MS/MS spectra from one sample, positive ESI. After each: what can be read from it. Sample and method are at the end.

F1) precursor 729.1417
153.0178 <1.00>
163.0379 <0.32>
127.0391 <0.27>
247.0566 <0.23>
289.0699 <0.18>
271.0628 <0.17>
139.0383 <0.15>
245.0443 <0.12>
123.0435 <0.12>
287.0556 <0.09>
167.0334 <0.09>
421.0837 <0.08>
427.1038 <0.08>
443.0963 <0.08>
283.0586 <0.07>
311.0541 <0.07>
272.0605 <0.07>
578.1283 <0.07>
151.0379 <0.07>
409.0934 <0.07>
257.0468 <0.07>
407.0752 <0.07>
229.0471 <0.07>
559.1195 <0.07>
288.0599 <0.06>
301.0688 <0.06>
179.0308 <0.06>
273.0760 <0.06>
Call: Likely formula C37H28O16 ([M+H]+, ion C37H29O16+). Estimated probability 0.77. Elutes at 414 s.
Peak assignments: m/z 123.0435 C7H7O2+; m/z 127.0391 C6H7O3+; m/z 139.0383 C7H7O3+; m/z 151.0379 C8H7O3+; m/z 153.0178 C7H5O4+; m/z 163.0379 C9H7O3+; m/z 167.0334 C8H7O4+; m/z 245.0443 C13H9O5+; m/z 273.0760 C15H13O5+; m/z 283.0586 C16H11O5+; m/z 287.0556 C15H11O6+; m/z 289.0699 C15H13O6+; m/z 301.0688 C16H13O6+; m/z 311.0541 C17H11O6+; m/z 407.0752 C22H15O8+; m/z 443.0963 C22H19O10+; m/z 559.1195 C30H23O11+

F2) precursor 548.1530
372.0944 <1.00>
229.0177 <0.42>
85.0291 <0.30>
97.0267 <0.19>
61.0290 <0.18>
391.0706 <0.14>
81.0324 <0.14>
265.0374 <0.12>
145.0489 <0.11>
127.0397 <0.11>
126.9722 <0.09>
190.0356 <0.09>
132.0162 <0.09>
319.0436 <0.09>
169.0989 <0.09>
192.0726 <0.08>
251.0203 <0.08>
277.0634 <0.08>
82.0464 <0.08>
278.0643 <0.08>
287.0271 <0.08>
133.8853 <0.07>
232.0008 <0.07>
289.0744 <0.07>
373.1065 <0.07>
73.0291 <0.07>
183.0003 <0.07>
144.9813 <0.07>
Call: Small ions: 73.0291 C3H5O2+, 61.0290 C2H5O2+. Elutes at 381 s.

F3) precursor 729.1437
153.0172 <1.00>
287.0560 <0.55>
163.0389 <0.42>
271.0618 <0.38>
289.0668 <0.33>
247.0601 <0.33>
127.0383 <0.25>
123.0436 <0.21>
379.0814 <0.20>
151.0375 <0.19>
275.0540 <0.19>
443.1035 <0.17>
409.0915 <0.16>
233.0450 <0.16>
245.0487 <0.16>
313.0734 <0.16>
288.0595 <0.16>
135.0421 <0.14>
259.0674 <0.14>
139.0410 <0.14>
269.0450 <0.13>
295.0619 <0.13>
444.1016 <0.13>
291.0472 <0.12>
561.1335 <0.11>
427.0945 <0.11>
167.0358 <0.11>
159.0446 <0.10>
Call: Likely formula C37H28O16 ([M+H]+, ion C37H29O16+). A better scan would help confirm this. Estimated probability 0.73. Elutes at 438 s.
Peak assignments: m/z 123.0436 C7H7O2+; m/z 127.0383 C6H7O3+; m/z 153.0172 C7H5O4+; m/z 163.0389 C9H7O3+; m/z 233.0450 C12H9O5+; m/z 245.0487 C6H13O10+; m/z 247.0601 C13H11O5+; m/z 269.0450 C15H9O5+; m/z 275.0540 C14H11O6+; m/z 379.0814 C21H15O7+; m/z 409.0915 C22H17O8+; m/z 427.0945 C29H15O4+; m/z 444.1016 C22H20O10+•

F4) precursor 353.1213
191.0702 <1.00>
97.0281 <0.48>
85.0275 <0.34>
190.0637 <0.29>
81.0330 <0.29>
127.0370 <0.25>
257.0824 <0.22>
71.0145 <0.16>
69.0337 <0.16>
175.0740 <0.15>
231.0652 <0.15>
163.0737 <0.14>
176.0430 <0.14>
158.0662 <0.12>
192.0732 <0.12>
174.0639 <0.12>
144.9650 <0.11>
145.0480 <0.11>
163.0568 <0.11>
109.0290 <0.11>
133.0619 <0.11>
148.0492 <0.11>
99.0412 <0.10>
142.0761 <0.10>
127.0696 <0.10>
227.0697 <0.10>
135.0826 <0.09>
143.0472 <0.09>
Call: Likely formula C17H20O8 ([M+H]+, ion C17H21O8+). Estimated probability 0.74. Elutes at 439 s.
Peak assignments: m/z 69.0337 C4H5O+; m/z 81.0330 C5H5O+; m/z 85.0275 C4H5O2+; m/z 97.0281 C5H5O2+; m/z 109.0290 C6H5O2+; m/z 175.0740 C11H11O2+; m/z 191.0702 C11H11O3+; m/z 227.0697 C14H11O3+; m/z 231.0652 C13H11O4+

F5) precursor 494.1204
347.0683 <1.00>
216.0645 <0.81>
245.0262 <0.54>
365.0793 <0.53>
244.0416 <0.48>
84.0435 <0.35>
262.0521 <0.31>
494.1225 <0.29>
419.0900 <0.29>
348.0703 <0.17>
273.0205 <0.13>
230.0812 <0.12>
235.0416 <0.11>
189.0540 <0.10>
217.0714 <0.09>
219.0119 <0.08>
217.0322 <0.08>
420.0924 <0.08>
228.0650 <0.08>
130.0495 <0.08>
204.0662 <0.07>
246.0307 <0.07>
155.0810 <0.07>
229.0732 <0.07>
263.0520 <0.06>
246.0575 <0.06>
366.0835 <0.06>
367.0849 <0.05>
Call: Likely formula C21H23N3O9S ([M+H]+, ion C21H24N3O9S+). Estimated probability 0.80. Elutes at 418 s.
Chance of each structure for C21H23N3O9S [M+H]+: CC1=C(SCC(NC(=O)CCC(N)C(=O)O)C(=O)NCC(=O)O)C(=O)c2c(O)cccc2C1=O, p=0.50; something else, p=0.50
Peak assignments: m/z 84.0435 C4H6NO+; m/z 130.0495 C5H8NO3+; m/z 155.0810 C7H11N2O2+; m/z 189.0540 C11H9O3+; m/z 229.0732 C7H17O6S+; m/z 230.0812 C13H12NO3+; m/z 235.0416 C12H11O3S+; m/z 245.0262 C13H9O3S+; m/z 262.0521 C13H12NO3S+; m/z 273.0205 C14H9O4S+; m/z 347.0683 C16H15N2O5S+; m/z 365.0793 C16H17N2O6S+; m/z 419.0900 C19H19N2O7S+; m/z 494.1225 C21H24N3O9S+ precursor

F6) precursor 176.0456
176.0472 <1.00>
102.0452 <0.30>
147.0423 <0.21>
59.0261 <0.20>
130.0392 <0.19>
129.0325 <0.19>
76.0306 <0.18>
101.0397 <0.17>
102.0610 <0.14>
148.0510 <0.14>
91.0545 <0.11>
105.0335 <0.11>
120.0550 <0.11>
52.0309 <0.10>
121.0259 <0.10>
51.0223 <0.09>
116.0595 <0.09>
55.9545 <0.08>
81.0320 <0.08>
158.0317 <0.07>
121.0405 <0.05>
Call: Losses from the precursor: CO to 148.0510, C2H2O3 to 102.0452. Small ions: 130.0392 C7H4N3+, 120.0550 C6H6N3+, 51.0223 C4H3+. Elutes at 380 s.

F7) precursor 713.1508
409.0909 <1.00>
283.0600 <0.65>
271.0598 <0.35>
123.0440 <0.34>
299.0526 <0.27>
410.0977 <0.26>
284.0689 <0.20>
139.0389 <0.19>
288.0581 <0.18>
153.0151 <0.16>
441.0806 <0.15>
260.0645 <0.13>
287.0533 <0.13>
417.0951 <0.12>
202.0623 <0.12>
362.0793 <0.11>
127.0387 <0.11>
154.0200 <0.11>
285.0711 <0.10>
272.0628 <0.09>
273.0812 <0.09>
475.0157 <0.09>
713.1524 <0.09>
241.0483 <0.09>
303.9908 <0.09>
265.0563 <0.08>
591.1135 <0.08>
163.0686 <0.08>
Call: Likely formula C37H28O15 ([M+H]+, ion C37H29O15+). Estimated probability 0.85. Elutes at 404 s.
Peak assignments: m/z 123.0440 C7H7O2+; m/z 127.0387 C6H7O3+; m/z 139.0389 C7H7O3+; m/z 202.0623 C12H10O3+•; m/z 241.0483 C14H9O4+; m/z 271.0598 C15H11O5+; m/z 283.0600 C16H11O5+; m/z 287.0533 C15H11O6+; m/z 299.0526 C16H11O6+; m/z 362.0793 C21H14O6+•; m/z 409.0909 C22H17O8+; m/z 410.0977 C22H18O8+•; m/z 417.0951 C24H17O7+; m/z 441.0806 C22H17O10+; m/z 475.0157 C20H11O14+; m/z 591.1135 C30H23O13+; m/z 713.1524 C37H29O15+ precursor

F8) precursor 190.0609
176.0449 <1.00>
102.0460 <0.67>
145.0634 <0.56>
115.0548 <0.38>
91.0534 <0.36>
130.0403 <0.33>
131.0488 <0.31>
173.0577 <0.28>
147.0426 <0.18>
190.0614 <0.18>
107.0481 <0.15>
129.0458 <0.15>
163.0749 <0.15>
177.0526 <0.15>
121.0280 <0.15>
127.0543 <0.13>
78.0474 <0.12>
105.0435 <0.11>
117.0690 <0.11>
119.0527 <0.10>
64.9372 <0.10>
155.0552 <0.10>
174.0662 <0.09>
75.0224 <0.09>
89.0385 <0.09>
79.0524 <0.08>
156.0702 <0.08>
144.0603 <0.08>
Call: Likely formula C9H7N3O2 ([M+H]+, ion C9H8N3O2+). A better scan would help confirm this. Estimated probability 0.71. Elutes at 394 s.
Peak assignments: m/z 89.0385 C7H5+; m/z 91.0534 C7H7+; m/z 102.0460 C8H6+•; m/z 105.0435 C6H5N2+; m/z 107.0481 C7H7O+; m/z 121.0280 C7H5O2+; m/z 130.0403 C7H4N3+; m/z 145.0634 C8H7N3+•; m/z 173.0577 C9H7N3O+•; m/z 176.0449 C8H6N3O2+; m/z 177.0526 C8H7N3O2+•; m/z 190.0614 C9H8N3O2+ precursor

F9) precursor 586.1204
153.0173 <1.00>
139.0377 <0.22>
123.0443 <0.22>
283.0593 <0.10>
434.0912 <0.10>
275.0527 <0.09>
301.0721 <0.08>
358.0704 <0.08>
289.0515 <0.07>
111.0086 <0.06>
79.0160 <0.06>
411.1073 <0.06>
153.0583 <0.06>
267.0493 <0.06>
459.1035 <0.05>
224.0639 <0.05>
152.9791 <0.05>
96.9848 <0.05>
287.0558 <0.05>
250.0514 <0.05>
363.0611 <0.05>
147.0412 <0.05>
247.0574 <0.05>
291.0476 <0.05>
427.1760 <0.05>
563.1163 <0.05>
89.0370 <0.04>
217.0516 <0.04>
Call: Tentative composition C24H28NO14S+. Estimated probability 0.59. Elutes at 393 s.
Peak assignments: m/z 123.0443 C7H7O2+; m/z 139.0377 C7H7O3+; m/z 153.0173 C7H5O4+; m/z 153.0583 C5H13O3S+; m/z 247.0574 C17H11S+; m/z 250.0514 C12H12NO3S+; m/z 267.0493 C12H11O7+; m/z 283.0593 C16H11O5+; m/z 289.0515 C15H13O4S+; m/z 301.0721 C13H17O6S+; m/z 358.0704 C21H12NO5+

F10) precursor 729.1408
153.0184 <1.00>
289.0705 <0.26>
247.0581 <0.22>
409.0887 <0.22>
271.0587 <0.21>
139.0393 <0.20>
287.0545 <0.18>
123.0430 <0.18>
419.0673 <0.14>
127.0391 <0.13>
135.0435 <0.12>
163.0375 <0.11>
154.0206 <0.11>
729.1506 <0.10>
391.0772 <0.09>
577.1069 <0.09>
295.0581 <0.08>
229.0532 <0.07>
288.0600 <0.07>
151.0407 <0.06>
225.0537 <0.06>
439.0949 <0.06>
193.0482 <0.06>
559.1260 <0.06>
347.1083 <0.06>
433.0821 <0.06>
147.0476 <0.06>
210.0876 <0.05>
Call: Likely formula C37H28O16 ([M+H]+, ion C37H29O16+). Estimated probability 0.77. Elutes at 393 s.
Peak assignments: m/z 123.0430 C7H7O2+; m/z 127.0391 C6H7O3+; m/z 135.0435 C8H7O2+; m/z 139.0393 C7H7O3+; m/z 153.0184 C7H5O4+; m/z 163.0375 C9H7O3+; m/z 193.0482 C10H9O4+; m/z 225.0537 C14H9O3+; m/z 247.0581 C13H11O5+; m/z 271.0587 C15H11O5+; m/z 287.0545 C15H11O6+; m/z 289.0705 C15H13O6+; m/z 295.0581 C17H11O5+; m/z 409.0887 C22H17O8+; m/z 729.1506 C37H29O16+ precursor

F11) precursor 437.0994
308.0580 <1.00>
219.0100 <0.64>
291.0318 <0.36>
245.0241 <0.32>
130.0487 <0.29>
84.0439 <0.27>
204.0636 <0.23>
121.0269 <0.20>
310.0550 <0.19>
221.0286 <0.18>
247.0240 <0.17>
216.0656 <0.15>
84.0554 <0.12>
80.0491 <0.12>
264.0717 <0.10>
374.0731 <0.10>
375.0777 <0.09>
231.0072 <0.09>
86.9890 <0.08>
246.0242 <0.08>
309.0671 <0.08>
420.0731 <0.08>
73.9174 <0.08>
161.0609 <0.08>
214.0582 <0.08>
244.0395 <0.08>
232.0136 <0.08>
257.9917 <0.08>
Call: Likely formula C19H20N2O8S ([M+H]+, ion C19H21N2O8S+). Likely class: Carboxylic acids and derivatives. Estimated probability 0.73. Elutes at 389 s.
Chance of each structure for C19H20N2O8S [M+H]+: CC1=C(SCC(NC(=O)CCC(N)C(=O)O)C(=O)O)C(=O)c2c(O)cccc2C1=O (in silico), p=0.13; something else, p=0.87
Peak assignments: m/z 80.0491 C5H6N+; m/z 84.0439 C4H6NO+; m/z 86.9890 C3H3OS+; m/z 130.0487 C5H8NO3+; m/z 216.0656 C12H10NO3+; m/z 219.0100 C11H7O3S+; m/z 221.0286 C7H9O8+; m/z 246.0242 C8H8NO8+; m/z 247.0240 C12H7O6+; m/z 264.0717 C9H14NO8+; m/z 291.0318 C14H11O5S+; m/z 308.0580 C14H14NO5S+; m/z 309.0671 C17H13N2O2S+; m/z 310.0550 C13H12NO8+; m/z 374.0731 C17H14N2O8+•; m/z 420.0731 C19H18NO8S+

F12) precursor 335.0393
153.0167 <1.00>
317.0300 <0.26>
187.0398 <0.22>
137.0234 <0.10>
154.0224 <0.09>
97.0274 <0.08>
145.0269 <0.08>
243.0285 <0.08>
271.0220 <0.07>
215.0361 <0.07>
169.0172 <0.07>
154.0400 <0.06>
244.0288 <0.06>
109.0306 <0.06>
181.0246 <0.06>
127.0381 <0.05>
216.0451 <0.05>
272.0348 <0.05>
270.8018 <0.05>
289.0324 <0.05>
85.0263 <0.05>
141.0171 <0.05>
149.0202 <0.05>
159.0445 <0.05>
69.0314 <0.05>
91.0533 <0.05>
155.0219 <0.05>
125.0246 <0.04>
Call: The ion is C15H11O9+. A better scan would help confirm this. Some main peaks are unassigned, so the spectrum may be mixed. Elutes at 430 s.

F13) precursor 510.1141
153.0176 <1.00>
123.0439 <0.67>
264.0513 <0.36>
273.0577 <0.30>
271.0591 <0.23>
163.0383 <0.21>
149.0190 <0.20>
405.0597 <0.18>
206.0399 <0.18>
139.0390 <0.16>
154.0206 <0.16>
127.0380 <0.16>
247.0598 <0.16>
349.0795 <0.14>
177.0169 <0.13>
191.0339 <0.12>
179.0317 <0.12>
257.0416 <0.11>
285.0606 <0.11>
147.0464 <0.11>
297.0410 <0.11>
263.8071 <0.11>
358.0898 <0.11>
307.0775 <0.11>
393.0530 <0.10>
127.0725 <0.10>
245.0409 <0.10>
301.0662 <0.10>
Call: Small ions: 139.0390 C7H7O3+, 123.0439 C7H7O2+. Elutes at 416 s.

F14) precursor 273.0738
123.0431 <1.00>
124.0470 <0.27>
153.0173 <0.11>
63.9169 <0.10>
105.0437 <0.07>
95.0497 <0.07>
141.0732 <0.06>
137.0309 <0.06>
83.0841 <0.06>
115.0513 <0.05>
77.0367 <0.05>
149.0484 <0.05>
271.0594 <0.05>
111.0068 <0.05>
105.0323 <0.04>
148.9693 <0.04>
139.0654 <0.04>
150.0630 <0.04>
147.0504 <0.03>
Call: Likely formula C15H12O5 ([M+H]+, ion C15H13O5+). A better scan would help confirm this. Estimated probability 0.71. Elutes at 415 s.
Peak assignments: m/z 95.0497 C6H7O+; m/z 105.0323 C7H5O+; m/z 111.0068 C5H3O3+; m/z 123.0431 C7H7O2+; m/z 153.0173 C7H5O4+

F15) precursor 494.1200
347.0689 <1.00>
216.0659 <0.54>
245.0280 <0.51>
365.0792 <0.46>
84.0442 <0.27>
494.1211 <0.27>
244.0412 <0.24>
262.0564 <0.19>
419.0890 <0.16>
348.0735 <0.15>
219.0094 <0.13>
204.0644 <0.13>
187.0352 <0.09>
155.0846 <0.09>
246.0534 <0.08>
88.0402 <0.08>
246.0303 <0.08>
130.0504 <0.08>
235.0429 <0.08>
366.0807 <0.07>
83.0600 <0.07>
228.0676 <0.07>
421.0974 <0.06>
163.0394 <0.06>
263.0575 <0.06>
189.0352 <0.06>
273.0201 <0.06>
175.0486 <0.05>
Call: Likely formula C21H23N3O9S ([M+H]+, ion C21H24N3O9S+). Likely class: Carboxylic acids and derivatives. Estimated probability 0.78. Elutes at 444 s.
Chance of each structure for C21H23N3O9S [M+H]+: CC1=C(SCC(NC(=O)CCC(N)C(=O)O)C(=O)NCC(=O)O)C(=O)c2c(O)cccc2C1=O, p=0.50; something else, p=0.50
Peak assignments: m/z 83.0600 C4H7N2+; m/z 84.0442 C4H6NO+; m/z 130.0504 C5H8NO3+; m/z 155.0846 C12H11+; m/z 163.0394 C9H7O3+; m/z 187.0352 C6H7N2O5+; m/z 204.0644 C11H10NO3+; m/z 216.0659 C12H10NO3+; m/z 228.0676 C10H14NO3S+; m/z 245.0280 C9H9O8+; m/z 262.0564 C9H12NO8+; m/z 273.0201 C14H9O4S+; m/z 347.0689 C16H15N2O5S+; m/z 365.0792 C16H17N2O6S+; m/z 419.0890 C19H19N2O7S+; m/z 494.1211 C21H24N3O9S+ precursor

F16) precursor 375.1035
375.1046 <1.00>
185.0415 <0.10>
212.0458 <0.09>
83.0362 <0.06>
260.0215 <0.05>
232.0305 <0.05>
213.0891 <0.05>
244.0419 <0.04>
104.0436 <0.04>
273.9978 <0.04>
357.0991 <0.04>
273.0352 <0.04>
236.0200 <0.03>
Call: Tentative composition C18H16N4NaO4+. A better scan would help confirm this. Estimated probability 0.72. Elutes at 378 s.
Peak assignments: m/z 185.0415 C6H7N3O4+•; m/z 375.1046 C18H16N4NaO4+ precursor

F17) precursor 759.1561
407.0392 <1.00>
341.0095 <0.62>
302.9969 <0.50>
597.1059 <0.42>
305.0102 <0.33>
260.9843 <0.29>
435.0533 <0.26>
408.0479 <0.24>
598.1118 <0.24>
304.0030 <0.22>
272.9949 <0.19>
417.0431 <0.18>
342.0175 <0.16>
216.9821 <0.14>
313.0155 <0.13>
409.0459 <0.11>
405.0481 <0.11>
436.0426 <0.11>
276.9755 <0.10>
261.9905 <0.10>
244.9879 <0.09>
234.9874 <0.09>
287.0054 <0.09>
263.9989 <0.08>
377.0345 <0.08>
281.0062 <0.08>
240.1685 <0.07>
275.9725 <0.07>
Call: Losses from the precursor: C6H10O5 to 597.1059, C12H20O10 to 435.0533. Elutes at 381 s.

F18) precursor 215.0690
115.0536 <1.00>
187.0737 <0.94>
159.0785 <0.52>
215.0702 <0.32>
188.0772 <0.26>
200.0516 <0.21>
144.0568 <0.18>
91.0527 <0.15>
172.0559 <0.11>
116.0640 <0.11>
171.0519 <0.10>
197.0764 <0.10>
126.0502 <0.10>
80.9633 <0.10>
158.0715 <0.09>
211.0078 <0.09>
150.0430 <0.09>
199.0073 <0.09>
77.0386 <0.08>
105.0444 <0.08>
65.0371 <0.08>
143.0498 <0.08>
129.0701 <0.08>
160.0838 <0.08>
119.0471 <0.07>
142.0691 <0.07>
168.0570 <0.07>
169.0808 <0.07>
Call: The ion is C13H11O3+. A better scan would help confirm this. Elutes at 440 s.

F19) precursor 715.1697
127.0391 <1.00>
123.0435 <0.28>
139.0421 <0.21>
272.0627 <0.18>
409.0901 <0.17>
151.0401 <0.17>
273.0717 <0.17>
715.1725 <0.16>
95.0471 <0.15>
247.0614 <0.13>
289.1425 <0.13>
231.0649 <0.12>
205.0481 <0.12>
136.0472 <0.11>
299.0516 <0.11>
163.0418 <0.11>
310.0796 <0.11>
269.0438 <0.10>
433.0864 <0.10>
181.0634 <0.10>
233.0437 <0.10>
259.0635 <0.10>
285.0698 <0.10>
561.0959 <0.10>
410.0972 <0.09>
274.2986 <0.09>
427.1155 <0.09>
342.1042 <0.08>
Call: Small ions: 127.0391 C6H7O3+. Elutes at 391 s.

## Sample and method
Sample origin: Nepenthes x ventrata
Mass spectrometer: Bruker Daltonics maXis series
Treatment: untreated (no prey)
Method: concentrated injection, positive mode
Extract: polar (methanol buffer)
Material: pitcher tissue
Time: 72 h
Study: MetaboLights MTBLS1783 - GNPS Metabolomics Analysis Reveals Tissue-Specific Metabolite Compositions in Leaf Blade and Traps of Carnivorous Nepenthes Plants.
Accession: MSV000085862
